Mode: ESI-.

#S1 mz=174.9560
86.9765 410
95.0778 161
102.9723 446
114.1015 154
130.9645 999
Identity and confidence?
Probably not a sample metabolite as such: calcium adduct ion, CaC4H2NO3Na-. (p = 0.55). Retention 4.7 min. CE 10.

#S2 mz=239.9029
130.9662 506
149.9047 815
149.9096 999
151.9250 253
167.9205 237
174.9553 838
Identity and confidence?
Likely inorganic or metal-containing ion. This scan alone may not settle the call. (p = 0.78). Retention 4.7 min. CE 10.

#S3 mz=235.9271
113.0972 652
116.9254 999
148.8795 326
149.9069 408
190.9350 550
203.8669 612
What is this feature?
Likely inorganic or metal-containing ion. This scan alone may not settle the call. (p = 0.77). Retention 4.7 min. CE 10.

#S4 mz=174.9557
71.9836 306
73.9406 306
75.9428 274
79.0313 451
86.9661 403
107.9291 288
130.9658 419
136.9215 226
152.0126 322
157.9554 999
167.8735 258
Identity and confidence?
Tentative composition CH5O6P2-. Much of the strong signal is not assigned to this ion. Retention 4.8 min. CE 10.

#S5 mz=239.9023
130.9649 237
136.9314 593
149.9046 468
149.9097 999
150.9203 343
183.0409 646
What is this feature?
Likely inorganic or metal-containing ion. This scan alone may not settle the call. (p = 0.78). Retention 4.8 min. CE 10.

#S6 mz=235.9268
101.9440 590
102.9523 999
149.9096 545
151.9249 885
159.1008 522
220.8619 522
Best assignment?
Likely inorganic or metal-containing ion. This scan alone may not settle the call. (p = 0.78). Retention 4.8 min. CE 10.

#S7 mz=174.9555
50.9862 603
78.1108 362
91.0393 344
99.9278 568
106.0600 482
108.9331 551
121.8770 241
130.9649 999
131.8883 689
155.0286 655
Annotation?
Tentative composition CH5O6P2-. Much of the strong signal is not assigned to this ion. Retention 4.8 min. CE 10.

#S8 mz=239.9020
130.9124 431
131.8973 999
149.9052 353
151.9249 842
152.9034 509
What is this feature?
Likely inorganic or metal-containing ion. This scan alone may not settle the call. (p = 0.78). Retention 4.8 min. CE 10.

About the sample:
Acquired on: Waters SYNAPT G2-S
